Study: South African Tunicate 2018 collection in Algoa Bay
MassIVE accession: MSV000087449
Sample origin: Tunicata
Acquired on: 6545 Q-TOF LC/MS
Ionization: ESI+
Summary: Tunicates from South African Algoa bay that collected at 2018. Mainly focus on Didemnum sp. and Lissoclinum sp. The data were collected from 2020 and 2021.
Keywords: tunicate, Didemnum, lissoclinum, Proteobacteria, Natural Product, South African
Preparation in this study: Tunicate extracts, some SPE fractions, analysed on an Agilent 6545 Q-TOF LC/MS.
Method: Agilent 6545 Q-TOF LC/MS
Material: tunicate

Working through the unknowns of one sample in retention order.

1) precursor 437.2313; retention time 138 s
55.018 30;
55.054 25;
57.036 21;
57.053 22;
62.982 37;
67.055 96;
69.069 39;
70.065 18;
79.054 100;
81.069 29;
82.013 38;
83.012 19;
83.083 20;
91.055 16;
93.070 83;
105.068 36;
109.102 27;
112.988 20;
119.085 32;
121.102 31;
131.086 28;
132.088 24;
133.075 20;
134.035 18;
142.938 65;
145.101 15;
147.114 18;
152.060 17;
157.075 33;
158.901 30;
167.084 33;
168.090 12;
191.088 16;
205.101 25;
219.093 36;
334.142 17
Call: Small ions: 157.075 C10H9N2+, 145.101 C11H13+, 131.086 C10H11+, 119.085 C9H11+, 109.102 C8H13+, 93.070 C7H9+, 83.012 C4H3O2+, 81.069 C6H9+, 79.054 C6H7+, 70.065 C4H8N+, 69.069 C5H9+, 67.055 C5H7+, 55.054 C4H7+, 55.018 C3H3O+. Possible markers: 70.065 (proline immonium). Formula: undetermined. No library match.

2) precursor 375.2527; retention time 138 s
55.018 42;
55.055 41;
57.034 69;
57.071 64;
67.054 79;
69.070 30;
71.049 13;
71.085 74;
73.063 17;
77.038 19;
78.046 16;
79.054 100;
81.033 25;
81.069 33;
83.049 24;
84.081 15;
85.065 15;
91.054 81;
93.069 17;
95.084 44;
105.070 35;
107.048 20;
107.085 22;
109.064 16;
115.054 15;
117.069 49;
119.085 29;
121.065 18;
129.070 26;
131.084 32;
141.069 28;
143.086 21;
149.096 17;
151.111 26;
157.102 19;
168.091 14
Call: Small ions: 157.102 C12H13+, 149.096 C10H13O+, 143.086 C11H11+, 141.069 C11H9+, 129.070 C10H9+, 119.085 C9H11+, 115.054 C9H7+, 107.085 C8H11+, 105.070 C8H9+, 91.054 C7H7+, 85.065 C5H9O+, 84.081 C5H10N+, 83.049 C5H7O+, 81.069 C6H9+, 79.054 C6H7+, 77.038 C6H5+, 71.085 C5H11+, 69.070 C5H9+, 67.054 C5H7+, 57.071 C4H9+, 57.034 C3H5O+, 55.055 C4H7+, 55.018 C3H3O+. Possible markers: 91.054 (benzyl or tropylium). Formula: undetermined. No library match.

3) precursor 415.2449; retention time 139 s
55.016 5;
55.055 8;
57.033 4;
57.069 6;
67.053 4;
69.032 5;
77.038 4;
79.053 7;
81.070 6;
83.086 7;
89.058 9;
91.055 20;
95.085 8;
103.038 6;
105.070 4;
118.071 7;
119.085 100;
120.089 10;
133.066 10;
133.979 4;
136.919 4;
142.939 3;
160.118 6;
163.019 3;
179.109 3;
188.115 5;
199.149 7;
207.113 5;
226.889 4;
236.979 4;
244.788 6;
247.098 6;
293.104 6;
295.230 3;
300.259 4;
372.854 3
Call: Small ions: 119.085 C9H11+, 103.038 C4H7O3+, 95.085 C7H11+, 91.055 C7H7+, 83.086 C6H11+, 81.070 C6H9+, 57.069 C4H9+, 55.055 C4H7+. Possible markers: 91.055 (benzyl or tropylium). Formula: undetermined. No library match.

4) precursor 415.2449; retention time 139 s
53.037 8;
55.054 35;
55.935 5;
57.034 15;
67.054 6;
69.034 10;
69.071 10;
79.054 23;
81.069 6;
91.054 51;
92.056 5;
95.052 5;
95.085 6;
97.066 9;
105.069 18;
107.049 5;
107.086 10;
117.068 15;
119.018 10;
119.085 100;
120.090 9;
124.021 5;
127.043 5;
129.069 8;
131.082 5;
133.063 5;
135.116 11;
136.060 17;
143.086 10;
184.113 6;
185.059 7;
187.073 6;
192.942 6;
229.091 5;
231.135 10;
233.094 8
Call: Best ion formula, uncertain: C23H36NaO5+. (p = 0.57).
Fragment ions: 231.135 C13H20NaO2+; 187.073 C10H12NaO2+; 185.059 C12H9O2+; 143.086 C11H11+; 135.116 C10H15+; 133.063 C7H10NaO+; 129.069 C10H9+; 119.085 C9H11+; 107.086 C8H11+; 107.049 C7H7O+; 97.066 C6H9O+; 95.085 C7H11+; 91.054 C7H7+; 81.069 C6H9+; 79.054 C6H7+; 69.071 C5H9+; 69.034 C4H5O+; 67.054 C5H7+; 57.034 C3H5O+; 55.054 C4H7+

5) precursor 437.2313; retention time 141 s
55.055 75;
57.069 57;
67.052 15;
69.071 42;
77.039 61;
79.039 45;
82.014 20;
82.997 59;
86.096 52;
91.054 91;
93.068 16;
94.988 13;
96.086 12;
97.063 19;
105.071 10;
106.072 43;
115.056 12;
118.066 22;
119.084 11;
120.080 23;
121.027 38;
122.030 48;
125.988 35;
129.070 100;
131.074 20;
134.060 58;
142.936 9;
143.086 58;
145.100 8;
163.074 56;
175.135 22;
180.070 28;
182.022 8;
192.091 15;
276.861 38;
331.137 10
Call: Small ions: 145.100 C11H13+, 143.086 C11H11+, 129.070 C10H9+, 120.080 C8H10N+, 91.054 C7H7+, 86.096 C5H12N+, 79.039 C2H7O3+, 77.039 C6H5+, 57.069 C4H9+, 55.055 C4H7+. Possible markers: 120.080 (phenylalanine immonium), 91.054 (benzyl or tropylium), 86.096 (leucine or isoleucine immonium). Formula: undetermined. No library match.

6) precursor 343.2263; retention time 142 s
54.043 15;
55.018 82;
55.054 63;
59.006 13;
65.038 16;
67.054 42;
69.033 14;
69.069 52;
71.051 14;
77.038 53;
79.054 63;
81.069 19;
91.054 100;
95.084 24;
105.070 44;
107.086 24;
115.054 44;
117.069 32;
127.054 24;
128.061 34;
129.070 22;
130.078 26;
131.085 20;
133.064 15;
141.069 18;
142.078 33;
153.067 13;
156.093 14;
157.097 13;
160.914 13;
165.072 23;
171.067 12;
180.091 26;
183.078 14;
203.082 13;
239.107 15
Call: Likely formula C22H30O3 ([M+H]+, ion C22H31O3+). (p = 0.79).
Fragment ions: 156.093 C12H12+•; 142.078 C11H10+•; 141.069 C11H9+; 131.085 C10H11+; 130.078 C10H10+•; 129.070 C10H9+; 128.061 C10H8+•; 127.054 C10H7+; 117.069 C9H9+; 115.054 C9H7+; 107.086 C8H11+; 105.070 C8H9+; 91.054 C7H7+; 79.054 C6H7+; 77.038 C6H5+; 69.069 C5H9+; 69.033 C4H5O+; 67.054 C5H7+; 65.038 C5H5+; 55.054 C4H7+; 55.018 C3H3O+

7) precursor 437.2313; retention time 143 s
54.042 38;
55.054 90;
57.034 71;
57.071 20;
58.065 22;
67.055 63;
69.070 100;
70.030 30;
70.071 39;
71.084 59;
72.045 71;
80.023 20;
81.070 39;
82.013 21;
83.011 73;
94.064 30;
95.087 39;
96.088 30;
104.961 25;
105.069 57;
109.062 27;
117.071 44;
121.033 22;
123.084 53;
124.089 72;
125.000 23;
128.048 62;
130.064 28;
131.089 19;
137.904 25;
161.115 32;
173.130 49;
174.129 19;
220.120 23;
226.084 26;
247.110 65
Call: Small ions: 105.069 C8H9+, 81.070 C6H9+, 72.045 C3H6NO+, 70.030 C3H4NO+, 69.070 C5H9+, 58.065 C3H8N+, 55.054 C4H7+. Formula: undetermined. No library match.

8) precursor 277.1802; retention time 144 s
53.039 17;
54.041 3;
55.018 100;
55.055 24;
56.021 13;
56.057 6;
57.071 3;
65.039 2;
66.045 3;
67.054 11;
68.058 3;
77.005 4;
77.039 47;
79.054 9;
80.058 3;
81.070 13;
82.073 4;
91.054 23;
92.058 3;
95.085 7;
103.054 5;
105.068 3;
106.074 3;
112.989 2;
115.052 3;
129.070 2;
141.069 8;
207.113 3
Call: Likely formula C17H24O3 ([M+H]+, ion C17H25O3+). (p = 0.76).
Fragment ions: 141.069 C11H9+; 103.054 C8H7+; 95.085 C7H11+; 91.054 C7H7+; 81.070 C6H9+; 79.054 C6H7+; 77.039 C6H5+; 67.054 C5H7+; 55.055 C4H7+; 55.018 C3H3O+; 53.039 C4H5+

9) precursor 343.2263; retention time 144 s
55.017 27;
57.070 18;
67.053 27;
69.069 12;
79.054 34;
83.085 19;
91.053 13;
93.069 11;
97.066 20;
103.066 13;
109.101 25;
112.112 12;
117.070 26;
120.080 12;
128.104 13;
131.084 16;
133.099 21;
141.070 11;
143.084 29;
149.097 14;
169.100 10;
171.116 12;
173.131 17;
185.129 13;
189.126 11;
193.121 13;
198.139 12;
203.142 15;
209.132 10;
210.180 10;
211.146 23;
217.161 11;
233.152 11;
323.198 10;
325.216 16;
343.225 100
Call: Mass differences fit H2O to 325.216. Small ions: 171.116 C13H15+, 149.097 C10H13O+, 141.070 C11H9+, 117.070 C9H9+, 112.112 C7H14N+, 109.101 C8H13+, 83.085 C6H11+, 79.054 C6H7+, 69.069 C5H9+, 67.053 C5H7+, 57.070 C4H9+. Formula: undetermined. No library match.

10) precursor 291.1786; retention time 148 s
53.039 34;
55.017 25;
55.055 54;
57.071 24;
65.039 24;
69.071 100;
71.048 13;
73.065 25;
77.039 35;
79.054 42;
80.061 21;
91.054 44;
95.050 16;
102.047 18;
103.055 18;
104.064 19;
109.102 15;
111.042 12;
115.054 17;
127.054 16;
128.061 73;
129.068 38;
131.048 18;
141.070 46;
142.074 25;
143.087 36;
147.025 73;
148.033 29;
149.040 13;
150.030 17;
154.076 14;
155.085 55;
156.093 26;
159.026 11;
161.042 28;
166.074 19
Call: Small ions: 115.054 C9H7+, 109.102 C8H13+, 103.055 C8H7+, 95.050 C6H7O+, 91.054 C7H7+, 79.054 C6H7+, 77.039 C6H5+, 69.071 C5H9+, 65.039 C5H5+, 57.071 C4H9+, 55.055 C4H7+, 53.039 C4H5+. Possible markers: 91.054 (benzyl or tropylium). Formula: undetermined. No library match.

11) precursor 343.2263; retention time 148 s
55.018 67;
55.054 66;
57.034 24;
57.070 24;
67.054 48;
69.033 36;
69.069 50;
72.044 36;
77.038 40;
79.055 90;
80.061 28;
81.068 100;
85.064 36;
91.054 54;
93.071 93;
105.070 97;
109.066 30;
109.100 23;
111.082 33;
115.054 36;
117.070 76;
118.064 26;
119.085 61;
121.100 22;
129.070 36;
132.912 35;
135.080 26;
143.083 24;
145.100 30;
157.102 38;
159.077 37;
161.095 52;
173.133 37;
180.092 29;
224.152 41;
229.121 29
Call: Ion formula C22H31O3+; adduct and structure open. (p = 1.00).
Chance of each structure for C22H32O4 [M+H-H2O]+: Iloprost, CC#CCC(C)C(O)C=CC1C(O)CC2CC(=CCCCC(=O)O)CC21, p=0.16; other, p=0.84
Fragment ions: 229.121 C15H17O2+; 180.092 C14H12+•; 173.133 C13H17+; 157.102 C12H13+; 145.100 C11H13+; 135.080 C9H11O+; 129.070 C10H9+; 119.085 C9H11+; 117.070 C9H9+; 115.054 C9H7+; 105.070 C8H9+; 93.071 C7H9+; 91.054 C7H7+; 85.064 C5H9O+; 79.055 C6H7+; 77.038 C6H5+; 69.069 C5H9+; 69.033 C4H5O+; 67.054 C5H7+; 57.070 C4H9+; 57.034 C3H5O+; 55.054 C4H7+; 55.018 C3H3O+

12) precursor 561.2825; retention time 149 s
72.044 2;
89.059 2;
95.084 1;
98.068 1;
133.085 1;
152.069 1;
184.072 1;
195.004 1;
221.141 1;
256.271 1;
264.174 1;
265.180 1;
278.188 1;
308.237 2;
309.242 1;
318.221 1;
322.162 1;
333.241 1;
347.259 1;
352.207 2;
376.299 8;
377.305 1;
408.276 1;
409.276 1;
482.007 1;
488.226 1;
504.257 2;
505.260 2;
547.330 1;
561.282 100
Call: Small ions: 89.059 C4H9O2+, 72.044 C3H6NO+. Possible markers: 89.059 (polyethylene glycol unit). Formula: undetermined. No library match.

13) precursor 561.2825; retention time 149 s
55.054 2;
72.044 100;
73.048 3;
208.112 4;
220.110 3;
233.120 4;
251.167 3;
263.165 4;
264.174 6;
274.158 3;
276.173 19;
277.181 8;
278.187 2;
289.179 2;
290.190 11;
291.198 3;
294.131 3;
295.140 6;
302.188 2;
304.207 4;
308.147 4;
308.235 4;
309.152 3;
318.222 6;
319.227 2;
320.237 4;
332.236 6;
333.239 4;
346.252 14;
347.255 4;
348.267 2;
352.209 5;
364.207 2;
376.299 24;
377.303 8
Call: Small ions: 72.044 C3H6NO+. Candidate ion formulas, none certain: C30H42KN4O4+ (score 0.48, explains 100%). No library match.

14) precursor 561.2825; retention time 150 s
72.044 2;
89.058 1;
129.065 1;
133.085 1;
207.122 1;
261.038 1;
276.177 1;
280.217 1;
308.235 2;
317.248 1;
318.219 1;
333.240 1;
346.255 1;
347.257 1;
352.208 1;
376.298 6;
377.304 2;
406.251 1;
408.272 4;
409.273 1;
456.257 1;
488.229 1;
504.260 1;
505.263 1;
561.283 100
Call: Small ions: 129.065 C5H9N2O2+, 72.044 C3H6NO+. Formula: undetermined. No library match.

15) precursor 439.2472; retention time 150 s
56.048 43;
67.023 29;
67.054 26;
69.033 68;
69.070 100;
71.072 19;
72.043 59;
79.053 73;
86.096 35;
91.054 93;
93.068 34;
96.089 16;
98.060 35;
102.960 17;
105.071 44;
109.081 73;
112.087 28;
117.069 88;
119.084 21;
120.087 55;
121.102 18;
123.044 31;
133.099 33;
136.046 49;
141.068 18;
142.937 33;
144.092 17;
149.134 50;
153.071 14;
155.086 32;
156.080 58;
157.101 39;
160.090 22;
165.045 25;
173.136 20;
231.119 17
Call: Small ions: 157.101 C12H13+, 156.080 C11H10N+, 123.044 C7H7O2+, 91.054 C7H7+, 86.096 C5H12N+, 69.070 C5H9+, 67.054 C5H7+. Possible markers: 91.054 (benzyl or tropylium), 86.096 (leucine or isoleucine immonium). Formula: undetermined. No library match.

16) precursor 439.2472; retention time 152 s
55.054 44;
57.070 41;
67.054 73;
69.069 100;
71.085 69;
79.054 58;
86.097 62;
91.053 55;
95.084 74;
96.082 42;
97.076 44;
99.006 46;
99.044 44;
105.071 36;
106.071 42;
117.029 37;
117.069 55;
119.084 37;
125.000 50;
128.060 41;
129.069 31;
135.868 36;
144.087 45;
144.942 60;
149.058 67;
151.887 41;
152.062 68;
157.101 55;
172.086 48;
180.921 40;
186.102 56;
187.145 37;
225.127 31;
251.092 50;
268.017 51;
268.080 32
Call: Small ions: 172.086 C10H10N3+, 157.101 C12H13+, 129.069 C10H9+, 117.069 C9H9+, 97.076 C5H9N2+, 91.053 C7H7+, 86.097 C5H12N+, 79.054 C6H7+, 71.085 C5H11+, 69.069 C5H9+, 67.054 C5H7+, 57.070 C4H9+, 55.054 C4H7+. Possible markers: 91.053 (benzyl or tropylium), 86.097 (leucine or isoleucine immonium). Formula: undetermined. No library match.
